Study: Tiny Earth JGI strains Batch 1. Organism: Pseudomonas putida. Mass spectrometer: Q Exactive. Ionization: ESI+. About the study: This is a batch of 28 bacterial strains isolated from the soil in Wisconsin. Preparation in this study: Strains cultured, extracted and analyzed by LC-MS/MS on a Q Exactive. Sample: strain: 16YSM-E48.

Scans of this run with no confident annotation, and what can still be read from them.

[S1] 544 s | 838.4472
  '70.0660' '79' "C4H8N+"
  '86.0971' '7' "C5H12N+"
  '120.0814' '7' "C8H10N+"
  '127.0872' '6' "C6H11N2O+"
  '155.0820' '54' "C7H11N2O2+"
  '183.1498' '79' "C10H19N2O+"
  '213.0879' '4'
  '217.1340' '20' "C13H17N2O+"
  '230.1141' '55' "C9H16N3O4+"
  '240.1709' '16' "C12H22N3O2+"
  '245.1288' '17' "C14H17N2O2+"
  '252.1349' '32' "C12H18N3O3+"
  '268.1654' '4'
  '337.2242' '100'
  '365.2192' '50'
  '594.3262' '55' "C27H44N7O8+"
  '609.3415' '18'
  '838.4493' '27' "precursor"
Annotation?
Tentatively CCC(C)C(NC(=O)C1CCCN1C(=O)CNC(=O)C1CCCN1C(=O)C(Cc1ccccc1)NC(=O)C1CCCN1)C(=O)N1CCCC1C(=O)NC(CC(N)=O)C(=O)O or a related isomer (C41H59N9O10, [M+H]+). Confidence 0.51.
Possible structures for C41H59N9O10 [M+H]+ (probability): CCC(C)C(NC(=O)C1CCCN1C(=O)CNC(=O)C1CCCN1C(=O)C(Cc1ccccc1)NC(=O)C1CCCN1)C(=O)N1CCCC1C(=O)NC(CC(N)=O)C(=O)O 42% | CC(C)CC(NC(=O)C1CCCN1C(=O)CNC(=O)C1CCCN1C(=O)C(Cc1ccccc1)NC(=O)C1CCCN1)C(=O)N1CCCC1C(=O)NC(CC(N)=O)C(=O)O (in silico) 3% | something else 55%

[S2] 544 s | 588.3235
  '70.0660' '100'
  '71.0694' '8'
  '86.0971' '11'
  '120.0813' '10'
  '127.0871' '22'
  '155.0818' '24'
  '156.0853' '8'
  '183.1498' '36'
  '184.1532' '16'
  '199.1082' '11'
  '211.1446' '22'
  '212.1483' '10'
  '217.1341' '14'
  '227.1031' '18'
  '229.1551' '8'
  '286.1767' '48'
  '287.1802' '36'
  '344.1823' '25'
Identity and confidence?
C29H43N6O7+; most likely C29H42N6O7 as [M+H]+. No structure assigned. The selected precursor is its M+1 isotope peak. Confidence 0.87.

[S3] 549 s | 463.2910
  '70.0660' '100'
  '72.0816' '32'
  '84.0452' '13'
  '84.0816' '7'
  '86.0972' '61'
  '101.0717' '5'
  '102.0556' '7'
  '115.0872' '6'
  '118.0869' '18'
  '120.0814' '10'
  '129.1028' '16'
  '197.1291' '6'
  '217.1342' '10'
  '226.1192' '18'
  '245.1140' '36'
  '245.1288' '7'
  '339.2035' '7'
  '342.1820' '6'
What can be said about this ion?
By mass alone: 129.1028 C6H13N2O+, 120.0814 C8H10N+, 118.0869 C5H12NO2+, 115.0872 C5H11N2O+, 102.0556 C4H8NO2+, 101.0717 C4H9N2O+, 86.0972 C5H12N+, 84.0816 C5H10N+, 84.0452 C4H6NO+.

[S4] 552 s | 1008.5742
  '70.0660' '64' "C4H8N+"
  '84.0452' '16' "C4H6NO+"
  '86.0972' '21' "C5H12N+"
  '101.0717' '42' "C4H9N2O+"
  '197.1289' '24' "C10H17N2O2+"
  '226.1193' '98' "C10H16N3O3+"
  '230.1142' '20' "C9H16N3O4+"
  '243.1343' '20' "C11H19N2O4+"
  '325.1877' '18'
  '339.2035' '61'
  '468.2458' '51'
  '567.3148' '48'
  '581.3286' '25'
  '652.4034' '19'
  '680.3992' '69'
  '751.4730' '16'
  '779.4675' '100'
  '1008.5742' '40' "precursor"
Best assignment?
Tentatively CCC(C)C(NC(=O)C(CCC(=O)O)NC(=O)C(CC(C)C)NC(=O)C(CCC(N)=O)NC(=O)C1CCCN1C(=O)C(N)C(C)C)C(=O)NC(C(=O)N1CCCC1C(=O)NC(CC(N)=O)C(=O)O)C(C)C or a related isomer (C46H77N11O14, [M+H]+). Confidence 0.51.
Possible structures for C46H77N11O14 [M+H]+ (probability): CCC(C)C(NC(=O)C(CCC(=O)O)NC(=O)C(CC(C)C)NC(=O)C(CCC(N)=O)NC(=O)C1CCCN1C(=O)C(N)C(C)C)C(=O)NC(C(=O)N1CCCC1C(=O)NC(CC(N)=O)C(=O)O)C(C)C 24% | something else 76%

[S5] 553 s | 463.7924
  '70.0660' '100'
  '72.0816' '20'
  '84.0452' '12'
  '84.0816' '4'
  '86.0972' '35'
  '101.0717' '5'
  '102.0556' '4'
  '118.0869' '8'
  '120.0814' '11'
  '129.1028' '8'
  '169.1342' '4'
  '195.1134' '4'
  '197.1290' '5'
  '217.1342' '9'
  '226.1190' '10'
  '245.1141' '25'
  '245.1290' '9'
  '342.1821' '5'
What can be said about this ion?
By mass alone: 129.1028 C6H13N2O+, 120.0814 C8H10N+, 118.0869 C5H12NO2+, 86.0972 C5H12N+, 84.0452 C4H6NO+.

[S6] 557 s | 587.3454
  '70.0660' '100' "C4H8N+"
  '72.0817' '4' "C4H10N+"
  '84.0816' '5' "C5H10N+"
  '86.0972' '16' "C5H12N+"
  '116.0711' '4' "C5H10NO2+"
  '120.0814' '14' "C8H10N+"
  '127.0872' '18' "C6H11N2O+"
  '129.1026' '7' "C6H13N2O+"
  '155.0819' '22' "C7H11N2O2+"
  '183.1499' '35' "C10H19N2O+"
  '184.1340' '20' "C10H18NO2+"
  '211.1450' '24' "C11H19N2O2+"
  '212.1288' '32' "C11H18NO3+"
  '217.1341' '6' "C13H17N2O+"
  '229.1554' '11' "C11H21N2O3+"
  '284.1400' '6' "C16H18N3O2+"
  '286.1769' '51' "C13H24N3O4+"
  '433.2463' '4' "C22H33N4O5+ (loss of C9H14O2)"
What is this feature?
C31H47N4O7+; most likely C31H46N4O7 as [M+H]+. No structure assigned. This scan alone may not settle the call. Confidence 0.73.

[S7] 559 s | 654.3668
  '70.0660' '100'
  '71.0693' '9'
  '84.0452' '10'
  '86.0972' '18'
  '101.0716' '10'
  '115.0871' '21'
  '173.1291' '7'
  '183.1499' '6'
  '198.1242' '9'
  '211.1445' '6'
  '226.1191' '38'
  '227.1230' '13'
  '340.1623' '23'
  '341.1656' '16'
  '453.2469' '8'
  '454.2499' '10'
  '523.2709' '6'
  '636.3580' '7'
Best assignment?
Ion formula probably C29H49N8O9+. The selected precursor is its M+1 isotope peak. Confidence 0.68.

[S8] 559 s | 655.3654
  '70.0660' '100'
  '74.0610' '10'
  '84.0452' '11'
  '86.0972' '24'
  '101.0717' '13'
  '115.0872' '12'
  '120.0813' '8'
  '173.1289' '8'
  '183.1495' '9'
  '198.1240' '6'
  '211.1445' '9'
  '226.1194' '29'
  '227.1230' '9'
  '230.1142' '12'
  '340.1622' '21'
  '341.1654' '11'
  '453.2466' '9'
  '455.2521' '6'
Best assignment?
By mass alone: 173.1289 C8H17N2O2+, 120.0813 C8H10N+, 115.0872 C5H11N2O+, 101.0717 C4H9N2O+, 86.0972 C5H12N+, 84.0452 C4H6NO+.

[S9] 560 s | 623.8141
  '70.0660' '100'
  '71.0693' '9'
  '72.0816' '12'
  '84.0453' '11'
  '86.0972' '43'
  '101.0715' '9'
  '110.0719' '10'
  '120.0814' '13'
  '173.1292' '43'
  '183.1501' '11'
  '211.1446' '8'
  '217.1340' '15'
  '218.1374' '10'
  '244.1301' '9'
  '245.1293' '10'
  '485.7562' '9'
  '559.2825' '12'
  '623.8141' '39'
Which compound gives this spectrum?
By mass alone: 173.1292 C8H17N2O2+, 120.0814 C8H10N+, 110.0719 C5H8N3+, 101.0715 C4H9N2O+, 86.0972 C5H12N+.

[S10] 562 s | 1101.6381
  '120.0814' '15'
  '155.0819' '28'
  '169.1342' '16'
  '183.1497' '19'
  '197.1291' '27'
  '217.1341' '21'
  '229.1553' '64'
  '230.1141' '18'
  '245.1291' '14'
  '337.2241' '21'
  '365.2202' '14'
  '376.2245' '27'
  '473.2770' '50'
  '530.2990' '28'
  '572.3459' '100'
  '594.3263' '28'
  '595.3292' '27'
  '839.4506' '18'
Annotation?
By mass alone: 169.1342 C9H17N2O+, 155.0819 C7H11N2O2+, 120.0814 C8H10N+.

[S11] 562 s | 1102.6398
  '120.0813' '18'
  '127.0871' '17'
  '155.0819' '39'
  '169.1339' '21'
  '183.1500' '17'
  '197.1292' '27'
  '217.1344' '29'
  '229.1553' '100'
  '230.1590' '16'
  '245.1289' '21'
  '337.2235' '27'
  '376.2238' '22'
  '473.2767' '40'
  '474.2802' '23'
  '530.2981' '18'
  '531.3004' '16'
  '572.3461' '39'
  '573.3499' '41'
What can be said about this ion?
By mass alone: 169.1339 C9H17N2O+, 155.0819 C7H11N2O2+, 127.0871 C6H11N2O+, 120.0813 C8H10N+.

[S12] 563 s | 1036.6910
  '72.0816' '13' "C4H10N+"
  '84.0452' '20' "C4H6NO+"
  '86.0972' '100' "C5H12N+"
  '102.0556' '18' "C4H8NO2+"
  '155.0817' '6' "C7H11N2O2+"
  '199.1810' '27' "C11H23N2O+"
  '201.1244' '23' "C9H17N2O3+"
  '227.1755' '22' "C12H23N2O2+"
  '229.1552' '13' "C11H21N2O3+"
  '240.2329' '10' "C15H30NO+"
  '328.1871' '17' "C15H26N3O5+"
  '342.2029' '11' "C16H28N3O5+"
  '352.2488' '19' "C20H34NO4+"
  '370.2598' '22' "C20H36NO5+"
  '428.2161' '23' "C18H30N5O7+"
  '429.2185' '12' "C27H29N2O3+"
  '441.2714' '10'
  '685.4582' '6'
Identity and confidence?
C53H94N7O13+; most likely C53H93N7O13 as [M+H]+. No structure assigned. Likely class: Peptidomimetics. Confidence 0.95.
Possible structures for C53H93N7O13 [M+H]+ (probability): Surfactin C, CC(C)CCCCCCCCCC1CC(O)=NC(CCC(=O)O)C(O)=NC(CC(C)C)C(O)=NC(CC(C)C)C(O)=NC(C(C)C)C(O)=NC(CC(=O)O)C(O)=NC(CC(C)C)C(O)=NC(CC(C)C)C(=O)O1 30% | CC(C)CCCCCCCCCCC1OC(=O)C(CC(C)C)NC(=O)C(CC(C)C)NC(=O)C(CC(=O)O)NC(=O)C(C(C)C)NC(=O)C(CC(C)C)NC(=O)C(CC(C)C)NC(=O)C(CCC(=O)O)NC1=O 10% | CCCCCCCCCCCCC1CC(=O)NC(CCC(=O)O)C(=O)NC(CC(C)C)C(=O)NC(CC(C)C)C(=O)NC(C(C)C)C(=O)NC(CC(=O)O)C(=O)NC(CC(C)C)C(=O)NC(CC(C)C)C(=O)O1 8% | CCC(C)CCCCCCCCC1CC(=O)NC(CCC(=O)O)C(=O)NC(CC(C)C)C(=O)NC(CC(C)C)C(=O)NC(C(C)C)C(=O)NC(CC(=O)O)C(=O)NC(CC(C)C)C(=O)NC(C(C)CC)C(=O)O1 4% | CCC(C)CCCCCCCCC1CC(O)=NC(CCC(=O)O)C(O)=NC(CC(C)C)C(O)=NC(CC(C)C)C(O)=NC(C(C)C)C(O)=NC(CC(=O)O)C(O)=NC(CC(C)C)C(O)=NC(CC(C)C)C(=O)O1 4% | something else 44%

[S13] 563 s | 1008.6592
  '70.0660' '53' "C4H8N+"
  '72.0816' '18' "C4H10N+"
  '84.0451' '18' "C4H6NO+"
  '86.0971' '53' "C5H12N+"
  '101.0715' '29' "C4H9N2O+"
  '197.1289' '23' "C10H17N2O2+"
  '226.1192' '100' "C10H16N3O3+"
  '227.1761' '16' "C12H23N2O2+"
  '325.1877' '17'
  '339.2041' '51' "C16H27N4O4+"
  '441.2731' '18' "C21H37N4O6+"
  '468.2470' '35'
  '567.3147' '37'
  '581.3311' '25'
  '680.3983' '41'
  '685.4493' '17'
  '779.4677' '82' "C34H65N7O13+•"
  '1008.6624' '16' "precursor"
Identity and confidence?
C51H90N7O13+; most likely C51H89N7O13 as [M+H]+. No structure assigned. This scan alone may not settle the call. Confidence 0.76.
Possible structures for C51H89N7O13 [M+H]+ (probability): Surfactin A, CC(C)CCCCCCCC1CC(=O)NC(CCC(=O)O)C(=O)NC(CC(C)C)C(=O)NC(CC(C)C)C(=O)NC(C(C)C)C(=O)NC(CC(=O)O)C(=O)NC(CC(C)C)C(=O)NC(CC(C)C)C(=O)O1 19% | Gageostatin C, CCC(C)CC(C)CCCC=CC(=O)NC(CCC(=O)O)C(=O)NC(CC(C)C)C(=O)NC(CC(C)C)C(=O)NC(C(=O)NC(CC(=O)O)C(=O)NC(CC(C)C)C(=O)NC(CC(C)C)C(=O)O)C(C)C 5% | CCC(C)CCCCCCC1CC(=O)NC(CCC(=O)O)C(=O)NC(CC(C)C)C(=O)NC(CC(C)C)C(=O)NC(C(C)C)C(=O)NC(CC(=O)O)C(=O)NC(CC(C)C)C(=O)NC(CC(C)C)C(=O)O1 4% | CCCCCCCCCCCCC1OC(=O)C(CC(C)C)NC(=O)C(CC(C)C)NC(=O)C(CC(=O)O)NC(=O)C(C(C)C)NC(=O)C(CC(C)C)NC(=O)C(C(C)C)NC(=O)C(CCC(=O)O)NC1=O 3% | CCC(C)C1NC(=O)C(CC(C)C)NC(=O)C(CC(=O)O)NC(=O)C(C(C)C)NC(=O)C(CC(C)C)NC(=O)C(CC(C)C)NC(=O)C(CCC(=O)O)NC(=O)CC(CCCCCCCC(C)C)OC1=O 3% | something else 66%

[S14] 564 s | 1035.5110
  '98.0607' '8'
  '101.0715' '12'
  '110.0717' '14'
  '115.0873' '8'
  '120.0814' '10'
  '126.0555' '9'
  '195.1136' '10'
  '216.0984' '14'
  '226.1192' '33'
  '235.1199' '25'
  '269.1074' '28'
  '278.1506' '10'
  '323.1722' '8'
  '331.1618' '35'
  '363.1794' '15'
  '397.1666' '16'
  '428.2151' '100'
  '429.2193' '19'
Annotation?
By mass alone: 126.0555 C6H8NO2+, 120.0814 C8H10N+, 115.0873 C5H11N2O+, 110.0717 C5H8N3+, 101.0715 C4H9N2O+, 98.0607 C5H8NO+.

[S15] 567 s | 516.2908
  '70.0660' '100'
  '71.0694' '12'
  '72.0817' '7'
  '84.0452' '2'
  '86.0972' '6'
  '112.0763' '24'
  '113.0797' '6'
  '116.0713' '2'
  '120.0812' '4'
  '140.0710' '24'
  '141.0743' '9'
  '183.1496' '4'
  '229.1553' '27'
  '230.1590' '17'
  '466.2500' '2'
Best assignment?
Ion formula probably C27H39N4O6+. The selected precursor is its M+1 isotope peak. Confidence 0.71.
